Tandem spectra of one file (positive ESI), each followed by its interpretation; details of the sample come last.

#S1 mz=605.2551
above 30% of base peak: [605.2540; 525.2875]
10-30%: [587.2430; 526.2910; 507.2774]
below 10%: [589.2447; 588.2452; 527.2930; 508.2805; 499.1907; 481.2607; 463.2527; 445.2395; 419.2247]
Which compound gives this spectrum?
C22H47NaO15P+; most likely C22H47O15P as [M+Na]+. No structure assigned. Elutes at 2.0 min.
Annotated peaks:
  605.2540: C22H47NaO15P+ precursor
  587.2430: C22H45NaO14P+ (loss of H2O)
  525.2875: C22H46NaO12+ (loss of HPO3)
  507.2774: C22H44NaO11+ (loss of H3PO4)
  463.2527: C20H40NaO10+ (loss of C2H7O5P)
Candidates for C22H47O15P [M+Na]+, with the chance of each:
  O=P(O)(O)OCCOCCOCCOCCOCCOCCOCCOCCOCCOCCOCCO (in silico), p=0.15
  none of these, p=0.85

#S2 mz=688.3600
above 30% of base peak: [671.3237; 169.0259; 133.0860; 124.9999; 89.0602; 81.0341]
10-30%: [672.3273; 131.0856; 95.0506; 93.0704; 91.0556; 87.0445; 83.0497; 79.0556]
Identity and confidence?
By mass alone: 131.0856 C10H11+, 93.0704 C7H9+, 89.0602 C4H9O2+, 87.0445 C4H7O2+, 83.0497 C5H7O+, 81.0341 C5H5O+. Often a marker: 89.0602 (polyethylene glycol unit); isomers are possible. Elutes at 2.2 min.

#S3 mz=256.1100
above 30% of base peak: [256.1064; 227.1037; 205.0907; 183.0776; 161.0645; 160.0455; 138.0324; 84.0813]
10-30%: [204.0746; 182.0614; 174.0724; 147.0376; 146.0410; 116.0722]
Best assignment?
By mass alone: 84.0813 C5H10N+. Often a marker: 84.0813 (lysine or pipecolate immonium); isomers are possible. Elutes at 2.2 min.

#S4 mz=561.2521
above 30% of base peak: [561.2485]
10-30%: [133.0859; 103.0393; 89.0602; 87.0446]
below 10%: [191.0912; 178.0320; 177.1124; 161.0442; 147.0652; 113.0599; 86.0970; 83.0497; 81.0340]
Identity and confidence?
By mass alone: 103.0393 C4H7O3+, 89.0602 C4H9O2+, 87.0446 C4H7O2+, 86.0970 C5H12N+, 83.0497 C5H7O+, 81.0340 C5H5O+. Often a marker: 89.0602 (polyethylene glycol unit); isomers are possible. Elutes at 2.4 min.

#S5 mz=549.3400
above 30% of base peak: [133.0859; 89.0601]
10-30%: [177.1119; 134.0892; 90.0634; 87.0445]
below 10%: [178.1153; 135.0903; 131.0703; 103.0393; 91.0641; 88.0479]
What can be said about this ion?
By mass alone: 89.0601 C4H9O2+, 87.0445 C4H7O2+. Often a marker: 89.0601 (polyethylene glycol unit); isomers are possible. Tentative formulas, best first: C31H49O8+, score 0.25. Elutes at 2.4 min.

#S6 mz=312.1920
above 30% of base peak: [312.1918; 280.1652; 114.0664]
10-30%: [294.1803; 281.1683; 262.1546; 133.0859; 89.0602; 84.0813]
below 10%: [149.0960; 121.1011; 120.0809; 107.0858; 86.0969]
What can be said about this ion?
Best ion formula, uncertain: C15H26N3O4+. Elutes at 2.4 min.
Annotated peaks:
  312.1918: C15H26N3O4+ precursor
  294.1803: C15H24N3O3+ (loss of H2O)
  280.1652: C14H22N3O3+ (loss of CH4O)
  262.1546: C14H20N3O2+ (loss of CH6O2)
  149.0960: C10H13O+ (loss of C5H13N3O3)
  121.1011: C9H13+ (loss of C6H13N3O4)
  120.0809: C8H10N+ (loss of C7H16N2O4)
  114.0664: C4H8N3O+ (loss of C11H18O3)
  107.0858: C8H11+
  86.0969: C5H12N+
  84.0813: C5H10N+

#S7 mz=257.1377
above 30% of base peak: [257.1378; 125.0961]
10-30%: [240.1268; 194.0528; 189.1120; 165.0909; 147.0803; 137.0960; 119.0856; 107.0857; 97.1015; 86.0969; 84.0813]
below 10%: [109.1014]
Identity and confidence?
Precursor loses C5H8O4 to 125.0961. By mass alone: 119.0856 C9H11+, 109.1014 C8H13+, 107.0857 C8H11+, 97.1015 C7H13+, 86.0969 C5H12N+, 84.0813 C5H10N+. Often a marker: 86.0969 (leucine or isoleucine immonium), 84.0813 (lysine or pipecolate immonium); isomers are possible. Elutes at 2.4 min.

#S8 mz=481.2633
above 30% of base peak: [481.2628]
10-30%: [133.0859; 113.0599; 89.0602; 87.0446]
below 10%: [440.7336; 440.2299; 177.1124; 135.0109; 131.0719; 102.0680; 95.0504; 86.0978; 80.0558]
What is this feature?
[M+Na]+ of C20H42O11; best candidate, uncertain: decaethylene glycol, OCCOCCOCCOCCOCCOCCOCCOCCOCCOCCO. Another ion of the same compound would help confirm this. Elutes at 2.6 min.
Annotated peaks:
  481.2628: C20H42NaO11+ precursor
  177.1124: C8H17O4+
  113.0599: C6H9O2+
  89.0602: C4H9O2+
  87.0446: C4H7O2+

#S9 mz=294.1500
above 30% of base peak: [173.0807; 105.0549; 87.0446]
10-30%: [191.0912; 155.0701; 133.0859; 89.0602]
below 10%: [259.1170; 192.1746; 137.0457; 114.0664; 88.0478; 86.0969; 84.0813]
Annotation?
By mass alone: 105.0549 C4H9O3+, 89.0602 C4H9O2+, 87.0446 C4H7O2+, 86.0969 C5H12N+, 84.0813 C5H10N+. Often a marker: 89.0602 (polyethylene glycol unit); isomers are possible. Elutes at 2.6 min.

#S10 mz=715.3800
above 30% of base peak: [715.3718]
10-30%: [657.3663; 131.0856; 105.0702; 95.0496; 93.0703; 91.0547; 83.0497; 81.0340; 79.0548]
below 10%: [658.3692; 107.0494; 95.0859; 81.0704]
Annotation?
By mass alone: 131.0856 C10H11+, 105.0702 C8H9+, 95.0859 C7H11+, 95.0496 C6H7O+, 93.0703 C7H9+, 91.0547 C7H7+, 83.0497 C5H7O+, 81.0704 C6H9+, 81.0340 C5H5O+, 79.0548 C6H7+. Often a marker: 91.0547 (benzyl or tropylium); isomers are possible. Elutes at 2.6 min.

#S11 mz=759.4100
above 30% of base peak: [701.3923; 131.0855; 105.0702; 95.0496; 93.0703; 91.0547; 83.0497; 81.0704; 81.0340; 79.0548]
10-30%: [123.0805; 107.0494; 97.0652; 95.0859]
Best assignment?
By mass alone: 131.0855 C10H11+, 105.0702 C8H9+, 97.0652 C6H9O+, 95.0859 C7H11+, 95.0496 C6H7O+, 93.0703 C7H9+, 91.0547 C7H7+, 83.0497 C5H7O+, 81.0704 C6H9+, 81.0340 C5H5O+, 79.0548 C6H7+. Often a marker: 91.0547 (benzyl or tropylium); isomers are possible. Tentative formulas, best first: C45H59O10+, score 0.40. Elutes at 2.7 min.

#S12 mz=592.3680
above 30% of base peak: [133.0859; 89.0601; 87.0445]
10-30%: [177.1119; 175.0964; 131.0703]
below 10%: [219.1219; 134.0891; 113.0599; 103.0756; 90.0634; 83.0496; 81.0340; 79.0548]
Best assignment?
By mass alone: 89.0601 C4H9O2+, 87.0445 C4H7O2+, 81.0340 C5H5O+. Often a marker: 89.0601 (polyethylene glycol unit); isomers are possible. Tentative formulas, best first: C29H54NO11+, score 0.41. Elutes at 2.8 min.

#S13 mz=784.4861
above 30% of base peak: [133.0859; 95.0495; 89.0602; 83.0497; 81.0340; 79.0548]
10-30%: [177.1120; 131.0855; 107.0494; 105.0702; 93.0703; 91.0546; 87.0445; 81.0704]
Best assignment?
[M+NH4]+ of C34H70O18; best candidate, uncertain: HO-PEG17-OH, OCCOCCOCCOCCOCCOCCOCCOCCOCCOCCOCCOCCOCCOCCOCCOCCOCCO. This scan alone may not settle the call. Elutes at 2.8 min.
Annotated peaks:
  177.1120: C8H17O4+
  131.0855: C10H11+
  107.0494: C7H7O+
  105.0702: C8H9+
  95.0495: C6H7O+
  93.0703: C7H9+
  91.0546: C7H7+
  89.0602: C4H9O2+
  87.0445: C4H7O2+
  83.0497: C5H7O+
  81.0704: C6H9+
  81.0340: C5H5O+
  79.0548: C6H7+
Candidates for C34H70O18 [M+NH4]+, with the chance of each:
  HO-PEG17-OH, OCCOCCOCCOCCOCCOCCOCCOCCOCCOCCOCCOCCOCCOCCOCCOCCOCCO, p=0.61
  none of these, p=0.39

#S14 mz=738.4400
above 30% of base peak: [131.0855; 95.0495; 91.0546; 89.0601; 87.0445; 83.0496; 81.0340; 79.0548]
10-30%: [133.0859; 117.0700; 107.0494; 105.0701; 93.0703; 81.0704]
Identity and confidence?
By mass alone: 131.0855 C10H11+, 117.0700 C9H9+, 105.0701 C8H9+, 95.0495 C6H7O+, 93.0703 C7H9+, 91.0546 C7H7+, 89.0601 C4H9O2+, 87.0445 C4H7O2+, 83.0496 C5H7O+, 81.0704 C6H9+, 81.0340 C5H5O+, 79.0548 C6H7+. Often a marker: 91.0546 (benzyl or tropylium), 89.0601 (polyethylene glycol unit); isomers are possible. Tentative formulas, best first: C39H64NO12+, score 0.26. Elutes at 2.9 min.

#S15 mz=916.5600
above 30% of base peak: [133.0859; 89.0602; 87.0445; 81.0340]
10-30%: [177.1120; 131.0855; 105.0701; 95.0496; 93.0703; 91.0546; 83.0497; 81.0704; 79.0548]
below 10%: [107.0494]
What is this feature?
By mass alone: 131.0855 C10H11+, 105.0701 C8H9+, 95.0496 C6H7O+, 93.0703 C7H9+, 91.0546 C7H7+, 89.0602 C4H9O2+, 87.0445 C4H7O2+, 83.0497 C5H7O+, 81.0704 C6H9+, 81.0340 C5H5O+, 79.0548 C6H7+. Often a marker: 89.0602 (polyethylene glycol unit); isomers are possible. Elutes at 2.9 min.

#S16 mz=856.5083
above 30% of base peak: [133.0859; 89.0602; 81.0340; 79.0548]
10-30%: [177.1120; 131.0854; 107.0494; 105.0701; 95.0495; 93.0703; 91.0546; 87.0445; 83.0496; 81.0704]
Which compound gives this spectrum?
By mass alone: 131.0854 C10H11+, 105.0701 C8H9+, 95.0495 C6H7O+, 93.0703 C7H9+, 91.0546 C7H7+, 89.0602 C4H9O2+, 87.0445 C4H7O2+, 83.0496 C5H7O+, 81.0704 C6H9+, 81.0340 C5H5O+, 79.0548 C6H7+. Often a marker: 91.0546 (benzyl or tropylium), 89.0602 (polyethylene glycol unit); isomers are possible. Elutes at 3.0 min.

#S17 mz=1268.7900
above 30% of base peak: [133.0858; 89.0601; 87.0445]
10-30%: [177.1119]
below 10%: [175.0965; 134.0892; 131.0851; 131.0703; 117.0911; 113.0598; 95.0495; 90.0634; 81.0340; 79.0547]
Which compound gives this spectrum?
By mass alone: 89.0601 C4H9O2+, 87.0445 C4H7O2+, 81.0340 C5H5O+. Often a marker: 89.0601 (polyethylene glycol unit); isomers are possible. Elutes at 3.1 min.

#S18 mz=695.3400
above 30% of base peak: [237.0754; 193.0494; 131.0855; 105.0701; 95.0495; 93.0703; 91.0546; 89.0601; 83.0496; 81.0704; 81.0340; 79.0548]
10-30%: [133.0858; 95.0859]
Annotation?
By mass alone: 131.0855 C10H11+, 105.0701 C8H9+, 95.0859 C7H11+, 95.0495 C6H7O+, 93.0703 C7H9+, 91.0546 C7H7+, 89.0601 C4H9O2+, 83.0496 C5H7O+, 81.0704 C6H9+, 81.0340 C5H5O+, 79.0548 C6H7+. Often a marker: 91.0546 (benzyl or tropylium), 89.0601 (polyethylene glycol unit); isomers are possible. Tentative formulas, best first: C39H51O11+, score 0.18. Elutes at 3.3 min.

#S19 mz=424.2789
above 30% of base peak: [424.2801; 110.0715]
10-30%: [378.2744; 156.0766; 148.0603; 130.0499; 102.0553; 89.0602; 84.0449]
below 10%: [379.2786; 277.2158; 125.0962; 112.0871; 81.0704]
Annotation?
C22H38N3O5+; most likely C22H37N3O5 as [M+H]+. No structure assigned. Elutes at 3.4 min.
Annotated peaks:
  424.2801: C22H38N3O5+ precursor
  378.2744: C21H36N3O3+ (loss of CH2O2)
  277.2158: C18H29O2+ (loss of C4H9N3O3)
  156.0766: C6H10N3O2+
  148.0603: C5H10NO4+
  130.0499: C5H8NO3+
  125.0962: C8H13O+
  112.0871: C5H10N3+
  110.0715: C5H8N3+
  102.0553: C4H8NO2+
  84.0449: C4H6NO+
  81.0704: C6H9+

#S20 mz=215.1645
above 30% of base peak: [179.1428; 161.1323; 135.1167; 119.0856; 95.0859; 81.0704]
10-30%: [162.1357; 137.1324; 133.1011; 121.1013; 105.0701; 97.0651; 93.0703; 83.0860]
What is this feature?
C12H23O3+; most likely C12H22O3 as [M+H]+. No structure assigned. Elutes at 3.6 min.
Annotated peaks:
  179.1428: C12H19O+ (loss of 2 H2O)
  161.1323: C12H17+ (loss of 3 H2O)
  137.1324: C10H17+ (loss of C2H6O3)
  135.1167: C10H15+ (loss of C2H8O3)
  121.1013: C9H13+ (loss of C3H10O3)
  119.0856: C9H11+ (loss of C3H12O3)
  105.0701: C8H9+ (loss of C4H14O3)
  97.0651: C6H9O+ (loss of C6H14O2)
  95.0859: C7H11+ (loss of C5H12O3)
  93.0703: C7H9+ (loss of C5H14O3)
  83.0860: C6H11+ (loss of C6H12O3)
  81.0704: C6H9+ (loss of C6H14O3)

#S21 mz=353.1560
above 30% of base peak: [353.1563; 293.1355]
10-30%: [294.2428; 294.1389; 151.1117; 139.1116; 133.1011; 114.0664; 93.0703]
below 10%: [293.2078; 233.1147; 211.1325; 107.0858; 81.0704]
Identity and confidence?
Precursor loses C2H4O2 to 293.1355. By mass alone: 107.0858 C8H11+, 93.0703 C7H9+, 81.0704 C6H9+. Elutes at 3.6 min.

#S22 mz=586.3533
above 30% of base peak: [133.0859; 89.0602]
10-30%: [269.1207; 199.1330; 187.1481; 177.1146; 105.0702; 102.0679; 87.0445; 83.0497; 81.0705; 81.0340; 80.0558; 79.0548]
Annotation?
By mass alone: 105.0702 C8H9+, 89.0602 C4H9O2+, 87.0445 C4H7O2+, 83.0497 C5H7O+, 81.0705 C6H9+, 81.0340 C5H5O+, 79.0548 C6H7+. Often a marker: 89.0602 (polyethylene glycol unit); isomers are possible. Elutes at 3.6 min.

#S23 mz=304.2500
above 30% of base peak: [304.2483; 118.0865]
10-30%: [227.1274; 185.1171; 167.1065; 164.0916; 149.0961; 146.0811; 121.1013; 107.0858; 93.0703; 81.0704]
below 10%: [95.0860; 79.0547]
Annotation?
By mass alone: 146.0811 C6H12NO3+, 118.0865 C5H12NO2+, 95.0860 C7H11+, 93.0703 C7H9+, 81.0704 C6H9+, 79.0547 C6H7+. Elutes at 3.7 min.

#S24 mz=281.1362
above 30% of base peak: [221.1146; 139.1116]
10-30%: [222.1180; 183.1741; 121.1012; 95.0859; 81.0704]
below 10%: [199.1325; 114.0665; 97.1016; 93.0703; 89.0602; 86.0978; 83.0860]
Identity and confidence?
Precursor loses C2H4O2 to 221.1146. By mass alone: 121.1012 C9H13+, 97.1016 C7H13+, 95.0859 C7H11+, 93.0703 C7H9+, 89.0602 C4H9O2+, 83.0860 C6H11+, 81.0704 C6H9+. Elutes at 3.7 min.

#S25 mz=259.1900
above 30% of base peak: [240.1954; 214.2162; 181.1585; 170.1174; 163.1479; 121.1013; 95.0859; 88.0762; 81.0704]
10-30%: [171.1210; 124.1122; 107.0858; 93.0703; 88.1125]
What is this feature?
Best ion formula, uncertain: C14H27O4+. Elutes at 3.7 min.
Annotated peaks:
  181.1585: C12H21O+ (loss of C2H6O3)
  163.1479: C12H19+ (loss of C2H8O4)
  121.1013: C9H13+ (loss of C5H14O4)
  107.0858: C8H11+ (loss of C6H16O4)
  95.0859: C7H11+ (loss of C7H16O4)
  93.0703: C7H9+ (loss of C7H18O4)
  81.0704: C6H9+ (loss of C8H18O4)

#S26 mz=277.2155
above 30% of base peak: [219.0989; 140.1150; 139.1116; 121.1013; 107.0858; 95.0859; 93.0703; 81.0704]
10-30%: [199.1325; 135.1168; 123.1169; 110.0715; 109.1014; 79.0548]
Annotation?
Possibly a dimer of the ion at 139.1116. By mass alone: 135.1168 C10H15+, 123.1169 C9H15+, 121.1013 C9H13+, 109.1014 C8H13+, 107.0858 C8H11+, 95.0859 C7H11+, 93.0703 C7H9+, 81.0704 C6H9+, 79.0548 C6H7+. Elutes at 3.7 min.

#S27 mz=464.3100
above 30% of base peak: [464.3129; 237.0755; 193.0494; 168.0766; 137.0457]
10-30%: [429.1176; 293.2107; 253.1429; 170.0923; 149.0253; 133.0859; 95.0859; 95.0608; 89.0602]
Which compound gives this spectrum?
By mass alone: 170.0923 C7H12N3O2+, 168.0766 C7H10N3O2+, 95.0859 C7H11+, 95.0608 C5H7N2+, 89.0602 C4H9O2+. Often a marker: 89.0602 (polyethylene glycol unit); isomers are possible. Elutes at 3.7 min.

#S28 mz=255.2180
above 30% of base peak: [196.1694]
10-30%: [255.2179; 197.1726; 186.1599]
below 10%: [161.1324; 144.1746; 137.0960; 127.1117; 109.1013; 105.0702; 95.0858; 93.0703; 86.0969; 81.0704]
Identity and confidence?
By mass alone: 86.0969 C5H12N+. Tentative formulas, best first: C13H27N4O+, score 0.28. Elutes at 3.7 min.

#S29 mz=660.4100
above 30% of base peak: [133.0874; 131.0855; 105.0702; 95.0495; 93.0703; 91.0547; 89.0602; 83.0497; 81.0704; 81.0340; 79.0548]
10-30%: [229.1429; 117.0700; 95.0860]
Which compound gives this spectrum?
By mass alone: 131.0855 C10H11+, 117.0700 C9H9+, 105.0702 C8H9+, 95.0860 C7H11+, 95.0495 C6H7O+, 93.0703 C7H9+, 91.0547 C7H7+, 89.0602 C4H9O2+, 83.0497 C5H7O+, 81.0704 C6H9+, 81.0340 C5H5O+, 79.0548 C6H7+. Often a marker: 91.0547 (benzyl or tropylium), 89.0602 (polyethylene glycol unit); isomers are possible. Tentative formulas, best first: C37H58NO9+, score 0.36. Elutes at 3.7 min.

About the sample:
Source: Homo sapiens
Instrument: Q Exactive
Preparation in this study: Dry skin swabs extracted and analysed by LC-MS on a Q Exactive; injection and extraction blanks included.
Run details: material: skin swab, left hip (dry swab); clinical group: post rupture; time: 14 days since placement
Data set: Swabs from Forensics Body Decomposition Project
